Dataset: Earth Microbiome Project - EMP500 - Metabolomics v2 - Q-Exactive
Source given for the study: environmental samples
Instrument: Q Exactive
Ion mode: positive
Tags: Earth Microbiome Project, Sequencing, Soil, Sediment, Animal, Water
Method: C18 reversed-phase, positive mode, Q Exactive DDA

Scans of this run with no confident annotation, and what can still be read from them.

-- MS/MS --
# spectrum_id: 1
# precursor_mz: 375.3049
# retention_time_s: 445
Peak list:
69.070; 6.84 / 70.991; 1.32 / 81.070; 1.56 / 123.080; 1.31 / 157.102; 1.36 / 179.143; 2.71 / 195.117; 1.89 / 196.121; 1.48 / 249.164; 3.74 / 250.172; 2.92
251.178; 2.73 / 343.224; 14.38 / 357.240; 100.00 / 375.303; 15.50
Ion formula C28H39+; adduct and structure open. A better scan would help confirm this. Much of the strong signal is not assigned to this ion.

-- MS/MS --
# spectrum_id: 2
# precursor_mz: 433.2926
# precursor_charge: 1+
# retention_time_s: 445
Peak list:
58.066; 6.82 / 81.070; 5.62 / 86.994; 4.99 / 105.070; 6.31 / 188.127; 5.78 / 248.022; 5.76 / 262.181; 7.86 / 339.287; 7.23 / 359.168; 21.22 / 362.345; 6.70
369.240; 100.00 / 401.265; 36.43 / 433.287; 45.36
Fragments with one fitting formula: 105.070 C8H9+, 81.070 C6H9+, 58.066 C3H8N+. Formula candidates: C24H42NaO5+ (55% of fragment height).

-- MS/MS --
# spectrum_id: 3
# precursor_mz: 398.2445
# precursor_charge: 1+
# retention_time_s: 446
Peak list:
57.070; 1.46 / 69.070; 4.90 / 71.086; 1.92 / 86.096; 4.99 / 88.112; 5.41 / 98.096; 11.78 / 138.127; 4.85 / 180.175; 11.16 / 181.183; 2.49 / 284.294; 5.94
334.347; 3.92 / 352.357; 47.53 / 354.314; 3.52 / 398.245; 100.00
Fragments with one fitting formula: 138.127 C9H16N+, 98.096 C6H12N+, 88.112 C5H14N+, 86.096 C5H12N+, 69.070 C5H9+.

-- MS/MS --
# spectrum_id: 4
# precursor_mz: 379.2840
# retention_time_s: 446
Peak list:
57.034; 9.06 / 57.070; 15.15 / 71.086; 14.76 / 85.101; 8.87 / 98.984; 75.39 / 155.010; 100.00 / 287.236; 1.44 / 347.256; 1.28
Ion formula C23H39O4+; adduct and structure open. A better scan would help confirm this. Much of the strong signal is not assigned to this ion.

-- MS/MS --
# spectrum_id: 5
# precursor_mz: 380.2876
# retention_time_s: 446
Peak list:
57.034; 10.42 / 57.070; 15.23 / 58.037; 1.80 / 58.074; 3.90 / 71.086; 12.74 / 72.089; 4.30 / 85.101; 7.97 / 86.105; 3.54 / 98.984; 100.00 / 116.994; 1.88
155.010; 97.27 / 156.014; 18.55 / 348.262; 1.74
Ion formula probably C23H39O4+. What was isolated is the M+1 isotope of that ion.

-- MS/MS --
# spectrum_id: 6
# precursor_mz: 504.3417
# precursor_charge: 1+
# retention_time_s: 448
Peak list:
60.081; 1.65 / 71.073; 1.80 / 86.096; 25.56 (C5H12N+) / 104.107; 100.00 (C5H14NO+) / 146.982; 7.39 (C2H5NaO4P+) / 166.086; 4.76 (C9H12NO2+) / 375.172; 1.45 / 401.241; 1.16 / 445.268; 62.16 (C21H43NaO6P+ (C3H9N lost)) / 504.346; 11.19 (C24H52NNaO6P+ (precursor))
Tentatively the lipid LPC O-16:0 (C24H52NO6P, [M+Na]+). Estimated probability 0.64.

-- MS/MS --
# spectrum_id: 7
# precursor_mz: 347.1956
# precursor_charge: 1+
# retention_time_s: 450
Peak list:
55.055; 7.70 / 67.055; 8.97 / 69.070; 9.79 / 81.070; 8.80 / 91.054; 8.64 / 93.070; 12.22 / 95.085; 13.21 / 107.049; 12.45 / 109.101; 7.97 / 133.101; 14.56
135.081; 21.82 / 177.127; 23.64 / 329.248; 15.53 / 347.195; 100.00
Fragments with one fitting formula: 135.081 C9H11O+, 133.101 C10H13+, 109.101 C8H13+, 107.049 C7H7O+, 95.085 C7H11+, 93.070 C7H9+, 91.054 C7H7+, 81.070 C6H9+, 69.070 C5H9+, 67.055 C5H7+, 55.055 C4H7+. Commonly read as 91.054 (benzyl or tropylium), though other structures fit.

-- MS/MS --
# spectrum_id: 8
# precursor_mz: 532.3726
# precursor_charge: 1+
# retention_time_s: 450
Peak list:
76.095; 6.00 / 86.097; 22.83 (C5H12N+) / 104.107; 100.00 (C5H14NO+) / 110.059; 9.77 (C6H8NO+) / 144.101; 47.58 (C7H14NO2+) / 145.980; 5.71 / 146.982; 13.34 (C2H5NaO4P+) / 193.844; 6.74 / 456.146; 8.06 / 473.298; 53.37 (C23H47NaO6P+ (C3H9N lost))
Likely the lipid LPC O-18:0 (C26H56NO6P, [M+Na]+). Estimated probability 0.81.

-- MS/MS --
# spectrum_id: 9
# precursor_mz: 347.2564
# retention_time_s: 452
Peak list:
55.055; 14.28 (C4H7+) / 81.070; 13.76 (C6H9+) / 83.085; 12.72 (C6H11+) / 93.070; 11.79 (C7H9+) / 95.085; 16.22 (C7H11+) / 107.049; 20.87 (C7H7O+) / 107.085; 14.27 (C8H11+) / 121.101; 13.49 (C9H13+) / 123.117; 10.44 (C9H15+) / 133.101; 14.75 (C10H13+)
135.080; 11.54 (C9H11O+) / 177.127; 14.86 (C12H17O+) / 329.246; 16.06 / 347.256; 100.00 (C22H35O3+ (precursor))
Ion formula probably C22H35O3+. A better scan would help confirm this. Estimated probability 0.85.

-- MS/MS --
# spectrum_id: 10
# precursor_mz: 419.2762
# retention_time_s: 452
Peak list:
67.055; 12.94 (C5H7+) / 69.070; 8.78 (C5H9+) / 79.054; 9.73 (C6H7+) / 81.070; 11.11 (C6H9+) / 83.086; 5.27 (C6H11+) / 91.054; 9.26 (C7H7+) / 93.070; 8.98 (C7H9+) / 95.085; 11.48 (C7H11+) / 105.070; 5.90 (C8H9+) / 333.204; 17.22 (C18H30NaO4+ (C5H10O lost))
360.297; 27.51 / 387.250; 11.92 (C22H36NaO4+ (CH4O lost)) / 401.266; 100.00 (C23H38NaO4+ (H2O lost)) / 419.277; 86.62 (C23H40NaO5+ (precursor))
Ion formula probably C23H40NaO5+. Estimated probability 0.56.

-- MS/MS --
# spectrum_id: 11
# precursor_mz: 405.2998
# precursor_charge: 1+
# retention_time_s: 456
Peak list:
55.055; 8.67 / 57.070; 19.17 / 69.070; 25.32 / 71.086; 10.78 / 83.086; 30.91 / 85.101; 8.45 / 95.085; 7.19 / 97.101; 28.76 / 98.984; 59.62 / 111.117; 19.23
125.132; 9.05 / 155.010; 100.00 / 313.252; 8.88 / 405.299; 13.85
Ion formula C25H41O4+; adduct and structure open. A better scan would help confirm this.

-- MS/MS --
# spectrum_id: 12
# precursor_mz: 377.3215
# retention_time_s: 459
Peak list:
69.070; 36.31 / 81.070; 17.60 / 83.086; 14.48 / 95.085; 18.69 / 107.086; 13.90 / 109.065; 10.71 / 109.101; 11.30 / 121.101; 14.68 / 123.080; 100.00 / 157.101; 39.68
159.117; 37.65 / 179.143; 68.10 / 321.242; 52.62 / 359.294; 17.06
Fragments with one fitting formula: 159.117 C12H15+, 157.101 C12H13+, 123.080 C8H11O+, 121.101 C9H13+, 109.101 C8H13+, 109.065 C7H9O+, 107.086 C8H11+, 95.085 C7H11+, 83.086 C6H11+, 81.070 C6H9+, 69.070 C5H9+.

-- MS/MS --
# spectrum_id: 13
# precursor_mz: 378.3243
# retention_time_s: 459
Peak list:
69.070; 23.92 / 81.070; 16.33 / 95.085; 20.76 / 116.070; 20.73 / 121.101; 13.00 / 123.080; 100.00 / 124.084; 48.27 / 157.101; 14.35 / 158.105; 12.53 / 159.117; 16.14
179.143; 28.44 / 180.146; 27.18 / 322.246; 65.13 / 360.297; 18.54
Fragments with one fitting formula: 159.117 C12H15+, 157.101 C12H13+, 123.080 C8H11O+, 121.101 C9H13+, 116.070 C5H10NO2+, 95.085 C7H11+, 81.070 C6H9+, 69.070 C5H9+.

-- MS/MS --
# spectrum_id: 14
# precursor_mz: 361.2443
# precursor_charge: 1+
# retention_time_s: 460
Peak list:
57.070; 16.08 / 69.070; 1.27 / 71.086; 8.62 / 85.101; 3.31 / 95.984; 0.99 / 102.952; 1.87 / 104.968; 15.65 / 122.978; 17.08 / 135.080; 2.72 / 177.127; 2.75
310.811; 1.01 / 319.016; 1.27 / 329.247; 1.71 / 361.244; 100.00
Fragments with one fitting formula: 135.080 C9H11O+, 85.101 C6H13+, 71.086 C5H11+, 69.070 C5H9+.

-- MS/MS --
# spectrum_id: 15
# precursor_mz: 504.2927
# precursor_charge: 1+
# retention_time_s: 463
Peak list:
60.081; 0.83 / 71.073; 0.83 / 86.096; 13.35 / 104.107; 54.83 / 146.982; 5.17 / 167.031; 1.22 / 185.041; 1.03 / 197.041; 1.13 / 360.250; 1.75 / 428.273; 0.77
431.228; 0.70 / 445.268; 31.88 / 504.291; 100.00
Fragments with one fitting formula: 104.107 C5H14NO+, 86.096 C5H12N+. Commonly read as 104.107 (choline), 86.096 (leucine or isoleucine immonium), though other structures fit.
